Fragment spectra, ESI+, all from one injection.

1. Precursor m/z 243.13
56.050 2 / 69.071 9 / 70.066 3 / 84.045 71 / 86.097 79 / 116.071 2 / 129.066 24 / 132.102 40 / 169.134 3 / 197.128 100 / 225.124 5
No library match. No formula scored well. Small ions: 132.102 C6H14NO2+. Retention 108 s.

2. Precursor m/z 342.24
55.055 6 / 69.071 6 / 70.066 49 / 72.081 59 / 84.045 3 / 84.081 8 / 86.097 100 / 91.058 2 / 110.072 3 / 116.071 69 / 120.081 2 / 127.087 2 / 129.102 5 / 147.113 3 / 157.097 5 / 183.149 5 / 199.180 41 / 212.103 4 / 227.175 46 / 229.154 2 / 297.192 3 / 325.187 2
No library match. No formula scored well. Small ions: 116.071 C5H10NO2+, 86.097 C5H12N+. Commonly read as 86.097 (leucine or isoleucine immonium), though other structures fit. Retention 117 s.

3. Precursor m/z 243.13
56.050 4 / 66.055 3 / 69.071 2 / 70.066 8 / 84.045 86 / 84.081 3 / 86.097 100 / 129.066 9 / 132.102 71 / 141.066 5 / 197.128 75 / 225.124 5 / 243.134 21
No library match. No formula scored well. Small ions: 132.102 C6H14NO2+, 86.097 C5H12N+. Commonly read as 86.097 (leucine or isoleucine immonium), though other structures fit. Retention 115 s.

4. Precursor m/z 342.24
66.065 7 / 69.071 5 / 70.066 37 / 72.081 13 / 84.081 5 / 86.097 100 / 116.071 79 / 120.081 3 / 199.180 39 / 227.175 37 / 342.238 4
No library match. No formula scored well. Small ions: 116.071 C5H10NO2+, 86.097 C5H12N+, 84.081 C5H10N+. Commonly read as 86.097 (leucine or isoleucine immonium), though other structures fit. Retention 120 s.

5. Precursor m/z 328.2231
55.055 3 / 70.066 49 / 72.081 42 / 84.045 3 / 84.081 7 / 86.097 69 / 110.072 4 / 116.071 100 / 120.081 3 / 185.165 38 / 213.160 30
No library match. No formula scored well. Small ions: 116.071 C5H10NO2+, 86.097 C5H12N+, 84.081 C5H10N+. Commonly read as 86.097 (leucine or isoleucine immonium), though other structures fit. Retention 110 s.

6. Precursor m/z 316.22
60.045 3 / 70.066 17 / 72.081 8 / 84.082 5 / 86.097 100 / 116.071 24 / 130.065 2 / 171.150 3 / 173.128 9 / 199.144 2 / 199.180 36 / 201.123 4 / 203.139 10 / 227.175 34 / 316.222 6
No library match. No formula scored well. Small ions: 116.071 C5H10NO2+, 86.097 C5H12N+. Commonly read as 86.097 (leucine or isoleucine immonium), though other structures fit. Retention 108 s.

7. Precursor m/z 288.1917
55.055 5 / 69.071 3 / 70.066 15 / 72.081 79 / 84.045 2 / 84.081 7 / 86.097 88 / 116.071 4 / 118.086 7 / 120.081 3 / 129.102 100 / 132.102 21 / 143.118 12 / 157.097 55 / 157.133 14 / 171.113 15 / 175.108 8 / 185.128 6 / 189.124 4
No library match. No formula scored well. Small ions: 157.097 C7H13N2O2+, 129.102 C6H13N2O+, 86.097 C5H12N+. Commonly read as 86.097 (leucine or isoleucine immonium), though other structures fit. Retention 111 s.

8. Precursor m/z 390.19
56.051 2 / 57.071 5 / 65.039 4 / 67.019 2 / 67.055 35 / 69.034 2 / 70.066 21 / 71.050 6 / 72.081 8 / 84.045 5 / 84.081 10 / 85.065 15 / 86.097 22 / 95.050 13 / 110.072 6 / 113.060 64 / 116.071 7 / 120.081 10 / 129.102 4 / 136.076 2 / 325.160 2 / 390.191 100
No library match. No formula scored well. Small ions: 113.060 C6H9O2+, 95.050 C6H7O+, 85.065 C5H9O+. Retention 115 s.

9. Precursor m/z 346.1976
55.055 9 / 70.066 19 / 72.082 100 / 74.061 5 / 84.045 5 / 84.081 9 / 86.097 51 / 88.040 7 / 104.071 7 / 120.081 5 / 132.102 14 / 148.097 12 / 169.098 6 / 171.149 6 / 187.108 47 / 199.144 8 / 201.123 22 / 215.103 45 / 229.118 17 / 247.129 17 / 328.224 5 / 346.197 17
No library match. No formula scored well. Small ions: 148.097 C6H14NO3+, 132.102 C6H14NO2+, 84.081 C5H10N+. Retention 115 s.

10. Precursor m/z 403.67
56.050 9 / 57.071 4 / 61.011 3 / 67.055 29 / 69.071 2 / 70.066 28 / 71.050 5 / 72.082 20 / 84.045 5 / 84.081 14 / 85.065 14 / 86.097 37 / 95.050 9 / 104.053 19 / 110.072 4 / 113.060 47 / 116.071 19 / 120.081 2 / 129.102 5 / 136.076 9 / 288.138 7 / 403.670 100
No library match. No formula scored well. Small ions: 116.071 C5H10NO2+, 113.060 C6H9O2+, 86.097 C5H12N+. Commonly read as 86.097 (leucine or isoleucine immonium), though other structures fit. Retention 117 s.

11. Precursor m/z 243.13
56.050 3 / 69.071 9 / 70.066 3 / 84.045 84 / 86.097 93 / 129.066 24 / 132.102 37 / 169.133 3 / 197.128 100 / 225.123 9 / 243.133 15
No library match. No formula scored well. Small ions: 132.102 C6H14NO2+, 86.097 C5H12N+. Commonly read as 86.097 (leucine or isoleucine immonium), though other structures fit. Retention 106 s.

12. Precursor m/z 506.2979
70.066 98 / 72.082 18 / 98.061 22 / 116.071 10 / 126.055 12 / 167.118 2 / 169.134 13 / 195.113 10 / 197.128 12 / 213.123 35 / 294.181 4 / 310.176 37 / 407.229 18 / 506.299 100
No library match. No formula scored well. Small ions: 169.134 C9H17N2O+, 126.055 C6H8NO2+, 98.061 C5H8NO+. Retention 105 s.

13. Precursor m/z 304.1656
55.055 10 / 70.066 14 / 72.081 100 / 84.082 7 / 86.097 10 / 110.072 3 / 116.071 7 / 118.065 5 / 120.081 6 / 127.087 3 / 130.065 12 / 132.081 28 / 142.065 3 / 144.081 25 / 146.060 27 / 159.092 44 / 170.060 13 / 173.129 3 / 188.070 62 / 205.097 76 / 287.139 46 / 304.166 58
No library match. No formula scored well. Small ions: 159.092 C10H11N2+, 146.060 C9H8NO+, 132.081 C9H10N+. Commonly read as 159.092 (tryptophan immonium), though other structures fit. Retention 113 s.

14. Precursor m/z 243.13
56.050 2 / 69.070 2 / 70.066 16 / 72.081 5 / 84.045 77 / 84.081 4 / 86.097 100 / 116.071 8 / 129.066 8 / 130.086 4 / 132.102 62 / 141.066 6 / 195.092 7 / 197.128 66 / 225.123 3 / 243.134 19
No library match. No formula scored well. Small ions: 132.102 C6H14NO2+, 116.071 C5H10NO2+, 84.045 C4H6NO+. Commonly read as 84.045 (glutamate or glutamine fragment), though other structures fit. Retention 119 s.

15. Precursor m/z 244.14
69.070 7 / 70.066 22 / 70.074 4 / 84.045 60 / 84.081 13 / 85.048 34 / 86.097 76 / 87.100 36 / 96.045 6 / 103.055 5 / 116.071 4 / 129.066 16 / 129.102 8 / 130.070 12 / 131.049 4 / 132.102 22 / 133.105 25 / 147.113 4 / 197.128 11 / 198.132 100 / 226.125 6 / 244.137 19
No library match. No formula scored well. Small ions: 129.102 C6H13N2O+, 129.066 C5H9N2O2+. Retention 108 s.

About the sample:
Organism or sample type: Arthrinium phaeospermum
MS platform: Q Exactive Plus
Preparation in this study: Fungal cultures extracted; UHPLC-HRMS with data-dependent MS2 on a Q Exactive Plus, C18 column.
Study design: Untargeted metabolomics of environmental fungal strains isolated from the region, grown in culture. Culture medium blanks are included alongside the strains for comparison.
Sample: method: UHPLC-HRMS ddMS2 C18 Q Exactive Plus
Project: environmental fungi dataset 01
Tags: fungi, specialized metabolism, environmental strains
